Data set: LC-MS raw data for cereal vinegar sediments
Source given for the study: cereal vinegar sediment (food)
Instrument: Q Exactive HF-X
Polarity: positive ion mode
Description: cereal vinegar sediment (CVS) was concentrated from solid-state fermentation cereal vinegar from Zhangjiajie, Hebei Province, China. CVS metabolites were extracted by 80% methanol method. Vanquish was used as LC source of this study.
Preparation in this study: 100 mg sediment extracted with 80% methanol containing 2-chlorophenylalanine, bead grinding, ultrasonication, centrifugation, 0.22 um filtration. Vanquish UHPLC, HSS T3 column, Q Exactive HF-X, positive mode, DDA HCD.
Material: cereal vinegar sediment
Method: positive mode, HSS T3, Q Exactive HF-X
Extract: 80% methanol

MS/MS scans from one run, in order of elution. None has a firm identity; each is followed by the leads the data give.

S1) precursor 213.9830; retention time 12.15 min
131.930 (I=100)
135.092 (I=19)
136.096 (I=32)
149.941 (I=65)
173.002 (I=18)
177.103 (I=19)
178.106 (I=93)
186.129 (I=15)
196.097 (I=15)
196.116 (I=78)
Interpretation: No formula scored well. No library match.

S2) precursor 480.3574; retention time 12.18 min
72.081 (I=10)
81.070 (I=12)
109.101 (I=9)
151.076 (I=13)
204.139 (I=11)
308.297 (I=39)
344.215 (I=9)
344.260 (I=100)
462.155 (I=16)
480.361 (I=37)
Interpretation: By mass alone: 109.101 C8H13+, 81.070 C6H9+, 72.081 C4H10N+. Ranked ion formulas (unconfirmed): C30H46N3O2+ (59% of fragment height). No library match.

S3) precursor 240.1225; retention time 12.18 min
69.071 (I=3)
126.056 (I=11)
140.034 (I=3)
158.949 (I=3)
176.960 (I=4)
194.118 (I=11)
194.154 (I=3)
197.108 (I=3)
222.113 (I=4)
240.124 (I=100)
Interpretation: Ion formula probably C12H18NO4+.
Peak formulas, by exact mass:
m/z 240.124 C12H18NO4+ precursor
m/z 222.113 C12H16NO3+ (loss of H2O)
m/z 194.118 C11H16NO2+ (loss of CH2O2)
m/z 140.034 C6H6NO3+
m/z 126.056 C6H8NO2+
m/z 69.071 C5H9+

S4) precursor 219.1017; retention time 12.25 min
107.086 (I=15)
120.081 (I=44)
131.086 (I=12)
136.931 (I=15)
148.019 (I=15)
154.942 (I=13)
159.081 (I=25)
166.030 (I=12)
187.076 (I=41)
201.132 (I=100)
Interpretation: Neutral losses: CH4O to 187.076, C2H4O2 to 159.081. By mass alone: 159.081 C11H11O+, 131.086 C10H11+, 107.086 C8H11+. No formula scored well. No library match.

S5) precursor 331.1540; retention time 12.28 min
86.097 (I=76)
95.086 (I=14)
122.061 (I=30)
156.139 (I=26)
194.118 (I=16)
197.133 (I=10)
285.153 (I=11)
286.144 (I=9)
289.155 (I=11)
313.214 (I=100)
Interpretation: By mass alone: 156.139 C9H18NO+, 122.061 C7H8NO+, 95.086 C7H11+, 86.097 C5H12N+. Possible markers: 86.097 (leucine or isoleucine immonium). No formula scored well. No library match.

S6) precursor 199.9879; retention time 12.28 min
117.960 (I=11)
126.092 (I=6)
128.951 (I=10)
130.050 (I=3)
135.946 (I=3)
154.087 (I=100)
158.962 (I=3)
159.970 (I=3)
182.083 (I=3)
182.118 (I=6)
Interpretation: No formula scored well. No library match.

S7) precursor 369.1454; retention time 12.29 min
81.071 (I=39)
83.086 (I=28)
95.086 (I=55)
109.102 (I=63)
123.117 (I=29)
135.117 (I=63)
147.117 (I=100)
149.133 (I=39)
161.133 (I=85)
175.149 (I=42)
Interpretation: By mass alone: 161.133 C12H17+, 149.133 C11H17+, 147.117 C11H15+, 135.117 C10H15+, 123.117 C9H15+, 109.102 C8H13+, 95.086 C7H11+, 83.086 C6H11+, 81.071 C6H9+. Ranked ion formulas (unconfirmed): C21H25N2S2+ (88% of fragment height); C18H26O6P+ (88% of fragment height). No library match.

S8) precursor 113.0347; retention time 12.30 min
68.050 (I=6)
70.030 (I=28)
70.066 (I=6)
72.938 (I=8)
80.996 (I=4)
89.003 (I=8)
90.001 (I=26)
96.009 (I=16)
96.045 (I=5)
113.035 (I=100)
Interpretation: [M+H]+ of C4H4N2O2; a weak lead is Uracil, O=c1cc[nH]c(=O)[nH]1 or something close to it.

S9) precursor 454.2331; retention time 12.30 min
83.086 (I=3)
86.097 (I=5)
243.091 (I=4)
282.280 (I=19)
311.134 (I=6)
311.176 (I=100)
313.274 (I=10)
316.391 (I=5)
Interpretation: By mass alone: 86.097 C5H12N+. Ranked ion formulas (unconfirmed): C21H38NNaO6P+ (84% of fragment height). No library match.

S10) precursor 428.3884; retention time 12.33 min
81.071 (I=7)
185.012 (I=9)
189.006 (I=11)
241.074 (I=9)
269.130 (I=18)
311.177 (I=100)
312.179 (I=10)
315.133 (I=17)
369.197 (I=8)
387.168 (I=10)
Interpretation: By mass alone: 81.071 C6H9+. No formula scored well. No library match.

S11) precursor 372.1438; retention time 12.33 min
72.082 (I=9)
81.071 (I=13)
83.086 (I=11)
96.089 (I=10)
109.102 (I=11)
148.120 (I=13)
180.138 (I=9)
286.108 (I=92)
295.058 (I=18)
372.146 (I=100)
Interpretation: By mass alone: 109.102 C8H13+, 83.086 C6H11+, 81.071 C6H9+. No formula scored well. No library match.

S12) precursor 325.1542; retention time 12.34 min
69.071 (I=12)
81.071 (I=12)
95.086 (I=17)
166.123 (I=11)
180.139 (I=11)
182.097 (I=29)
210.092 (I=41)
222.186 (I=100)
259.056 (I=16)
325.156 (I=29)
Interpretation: By mass alone: 166.123 C10H16NO+, 95.086 C7H11+, 81.071 C6H9+, 69.071 C5H9+. No formula scored well. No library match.

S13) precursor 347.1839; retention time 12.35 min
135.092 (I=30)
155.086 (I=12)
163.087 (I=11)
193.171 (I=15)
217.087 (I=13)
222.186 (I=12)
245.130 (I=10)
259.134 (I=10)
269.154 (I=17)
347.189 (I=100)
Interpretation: By mass alone: 155.086 C12H11+, 135.092 C8H11N2+. No formula scored well. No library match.

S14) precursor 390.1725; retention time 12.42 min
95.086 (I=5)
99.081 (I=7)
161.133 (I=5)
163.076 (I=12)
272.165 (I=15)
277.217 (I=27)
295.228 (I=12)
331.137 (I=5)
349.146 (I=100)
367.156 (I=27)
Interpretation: By mass alone: 161.133 C12H17+, 99.081 C6H11O+, 95.086 C7H11+. No formula scored well. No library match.

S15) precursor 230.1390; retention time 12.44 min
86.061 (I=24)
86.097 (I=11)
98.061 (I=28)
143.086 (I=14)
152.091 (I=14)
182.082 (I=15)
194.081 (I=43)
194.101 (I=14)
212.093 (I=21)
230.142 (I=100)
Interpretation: By mass alone: 98.061 C5H8NO+, 86.097 C5H12N+, 86.061 C4H8NO+. Possible markers: 86.097 (leucine or isoleucine immonium). No formula scored well. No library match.

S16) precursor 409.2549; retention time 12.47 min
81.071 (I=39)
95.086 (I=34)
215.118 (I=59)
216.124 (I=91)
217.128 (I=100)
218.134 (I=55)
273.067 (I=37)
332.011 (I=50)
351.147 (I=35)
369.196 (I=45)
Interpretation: By mass alone: 95.086 C7H11+, 81.071 C6H9+. No formula scored well. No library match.

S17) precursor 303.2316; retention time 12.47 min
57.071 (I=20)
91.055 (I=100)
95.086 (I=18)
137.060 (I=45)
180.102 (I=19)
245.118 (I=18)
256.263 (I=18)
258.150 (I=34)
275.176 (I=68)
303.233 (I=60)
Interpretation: Ion formula probably C20H31O2+.
Peak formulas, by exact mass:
m/z 303.233 C20H31O2+ precursor
m/z 137.060 C8H9O2+
m/z 95.086 C7H11+
m/z 91.055 C7H7+
m/z 57.071 C4H9+

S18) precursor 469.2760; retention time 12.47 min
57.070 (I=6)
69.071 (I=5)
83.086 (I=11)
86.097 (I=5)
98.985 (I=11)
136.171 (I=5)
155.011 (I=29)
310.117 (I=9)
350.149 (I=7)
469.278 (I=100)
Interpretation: By mass alone: 86.097 C5H12N+, 83.086 C6H11+, 57.070 C4H9+. Possible markers: 86.097 (leucine or isoleucine immonium). No formula scored well. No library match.

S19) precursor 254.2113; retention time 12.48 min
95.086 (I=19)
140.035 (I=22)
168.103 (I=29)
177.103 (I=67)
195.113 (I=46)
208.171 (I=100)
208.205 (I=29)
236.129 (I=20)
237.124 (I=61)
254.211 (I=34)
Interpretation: The ion is C15H28NO2+.

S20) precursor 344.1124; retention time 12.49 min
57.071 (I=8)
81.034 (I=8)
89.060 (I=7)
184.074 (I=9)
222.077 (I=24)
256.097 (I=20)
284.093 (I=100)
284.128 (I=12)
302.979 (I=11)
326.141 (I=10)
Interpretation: Ion formula probably C18H18NO6+.
Peak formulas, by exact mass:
m/z 284.093 C16H14NO4+ (loss of C2H4O2)
m/z 256.097 C15H14NO3+ (loss of C3H4O3)
m/z 222.077 C11H12NO4+
m/z 89.060 C4H9O2+
m/z 81.034 C5H5O+
m/z 57.071 C4H9+

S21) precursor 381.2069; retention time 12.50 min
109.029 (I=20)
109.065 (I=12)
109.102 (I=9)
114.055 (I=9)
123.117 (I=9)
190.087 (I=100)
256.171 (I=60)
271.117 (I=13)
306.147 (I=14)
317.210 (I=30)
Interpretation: By mass alone: 123.117 C9H15+, 114.055 C5H8NO2+, 109.102 C8H13+, 109.065 C7H9O+, 109.029 C6H5O2+. No formula scored well. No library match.

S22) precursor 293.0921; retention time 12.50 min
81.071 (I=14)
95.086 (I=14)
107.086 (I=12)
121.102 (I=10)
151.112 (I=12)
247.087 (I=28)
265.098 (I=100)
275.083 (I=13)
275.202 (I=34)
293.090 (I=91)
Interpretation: C17H13N2O3+; most likely C17H12N2O3 as [M+H]+. No structure assigned.
Peak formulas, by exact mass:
m/z 275.083 C17H11N2O2+ (loss of H2O)
m/z 265.098 C16H13N2O2+ (loss of CO)
m/z 247.087 C16H11N2O+ (loss of CH2O2)

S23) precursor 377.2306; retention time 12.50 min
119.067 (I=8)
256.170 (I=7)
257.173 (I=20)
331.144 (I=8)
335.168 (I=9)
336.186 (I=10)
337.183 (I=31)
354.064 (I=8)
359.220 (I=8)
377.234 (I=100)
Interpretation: No formula scored well. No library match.

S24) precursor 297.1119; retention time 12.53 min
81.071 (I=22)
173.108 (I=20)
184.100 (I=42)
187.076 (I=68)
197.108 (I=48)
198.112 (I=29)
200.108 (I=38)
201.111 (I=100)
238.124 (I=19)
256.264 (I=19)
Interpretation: By mass alone: 173.108 C11H13N2+, 81.071 C6H9+. No formula scored well. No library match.

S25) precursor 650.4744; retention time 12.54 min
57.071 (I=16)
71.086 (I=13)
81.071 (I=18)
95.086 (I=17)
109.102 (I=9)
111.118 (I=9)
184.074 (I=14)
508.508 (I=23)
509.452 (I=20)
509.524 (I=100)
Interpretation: The ion is C34H69NO8P+.

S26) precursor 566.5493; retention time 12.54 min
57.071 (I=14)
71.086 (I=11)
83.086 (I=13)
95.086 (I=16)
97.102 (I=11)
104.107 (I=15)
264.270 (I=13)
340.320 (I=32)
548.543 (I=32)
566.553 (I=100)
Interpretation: Ion formula probably C36H72NO3+.
Peak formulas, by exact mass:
m/z 566.553 C36H72NO3+ precursor
m/z 548.543 C36H70NO2+ (loss of H2O)
m/z 264.270 C18H34N+
m/z 104.107 C5H14NO+
m/z 97.102 C7H13+
m/z 95.086 C7H11+
m/z 83.086 C6H11+
m/z 71.086 C5H11+
m/z 57.071 C4H9+

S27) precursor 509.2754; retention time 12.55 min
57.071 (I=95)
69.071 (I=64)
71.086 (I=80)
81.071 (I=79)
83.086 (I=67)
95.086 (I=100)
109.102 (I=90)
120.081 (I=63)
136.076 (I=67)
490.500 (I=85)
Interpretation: By mass alone: 136.076 C8H10NO+, 120.081 C8H10N+, 109.102 C8H13+, 95.086 C7H11+, 83.086 C6H11+, 81.071 C6H9+, 71.086 C5H11+, 69.071 C5H9+. Possible markers: 136.076 (tyrosine immonium), 120.081 (phenylalanine immonium). No formula scored well. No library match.

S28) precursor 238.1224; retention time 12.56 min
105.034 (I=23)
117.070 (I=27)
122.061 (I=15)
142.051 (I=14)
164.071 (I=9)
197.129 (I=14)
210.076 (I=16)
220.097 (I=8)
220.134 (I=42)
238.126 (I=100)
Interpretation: By mass alone: 122.061 C7H8NO+, 117.070 C9H9+. No formula scored well. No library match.

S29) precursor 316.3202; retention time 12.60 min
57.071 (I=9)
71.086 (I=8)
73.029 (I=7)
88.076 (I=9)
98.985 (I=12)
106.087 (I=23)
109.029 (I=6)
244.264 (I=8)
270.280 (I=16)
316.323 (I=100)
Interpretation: Ion formula probably C19H42NO2+.
Peak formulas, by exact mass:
m/z 316.323 C19H42NO2+ precursor
m/z 270.280 C17H36NO+ (loss of C2H6O)
m/z 244.264 C15H34NO+ (loss of C4H8O)
m/z 106.087 C4H12NO2+
m/z 88.076 C4H10NO+
m/z 73.029 C3H5O2+
m/z 71.086 C5H11+
m/z 57.071 C4H9+
Structure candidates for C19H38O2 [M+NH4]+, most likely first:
0.24 FA 19:0, CCCCCCCCCCCCCCCCCCC(=O)O
0.08 Methyl stearate, CCCCCCCCCCCCCCCCCC(=O)OC
0.68 none of these

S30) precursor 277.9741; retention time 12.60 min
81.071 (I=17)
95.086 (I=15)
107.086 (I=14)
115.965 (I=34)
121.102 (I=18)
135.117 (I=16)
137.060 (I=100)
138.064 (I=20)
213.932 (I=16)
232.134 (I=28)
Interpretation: No formula scored well. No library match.

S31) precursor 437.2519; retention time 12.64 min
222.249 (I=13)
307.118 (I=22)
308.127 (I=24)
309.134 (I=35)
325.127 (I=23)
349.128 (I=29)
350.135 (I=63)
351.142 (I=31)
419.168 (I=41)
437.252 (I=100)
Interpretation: No formula scored well. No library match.

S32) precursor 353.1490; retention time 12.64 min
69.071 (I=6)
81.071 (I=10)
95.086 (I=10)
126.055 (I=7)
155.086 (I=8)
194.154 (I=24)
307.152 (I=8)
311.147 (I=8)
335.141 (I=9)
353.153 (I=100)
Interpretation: Ion formula probably C20H21N2O4+.
Peak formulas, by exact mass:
m/z 353.153 C20H21N2O4+ precursor
m/z 335.141 C20H19N2O3+ (loss of H2O)
m/z 155.086 C12H11+
m/z 126.055 C6H8NO2+
m/z 95.086 C7H11+
m/z 81.071 C6H9+
m/z 69.071 C5H9+
Structure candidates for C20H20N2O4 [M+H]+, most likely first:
0.39 CCc1cc(-c2[nH]nc(C)c2-c2ccc3c(c2)OCCO3)c(O)cc1O
0.61 none of these

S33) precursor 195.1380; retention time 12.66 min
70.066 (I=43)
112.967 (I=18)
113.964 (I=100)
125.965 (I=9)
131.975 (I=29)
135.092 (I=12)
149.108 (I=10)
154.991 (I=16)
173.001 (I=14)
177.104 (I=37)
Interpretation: By mass alone: 149.108 C9H13N2+, 135.092 C8H11N2+. No formula scored well. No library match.

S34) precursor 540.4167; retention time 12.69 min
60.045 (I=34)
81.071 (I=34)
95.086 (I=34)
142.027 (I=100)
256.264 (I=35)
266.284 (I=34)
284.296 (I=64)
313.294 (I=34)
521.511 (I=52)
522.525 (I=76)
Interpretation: Ion formula probably C31H59NO4P+.
Peak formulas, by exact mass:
m/z 284.296 C18H38NO+
m/z 256.264 C16H34NO+
m/z 142.027 C2H9NO4P+
m/z 95.086 C7H11+
m/z 81.071 C6H9+
m/z 60.045 C2H6NO+
Structure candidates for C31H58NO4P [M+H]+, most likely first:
0.14 CCC(CCC(C)C1CCC2C3CCC4CC(OP(=O)(O)OCCN)CCC4(C)C3CCC12C)C(C)C
0.86 none of these
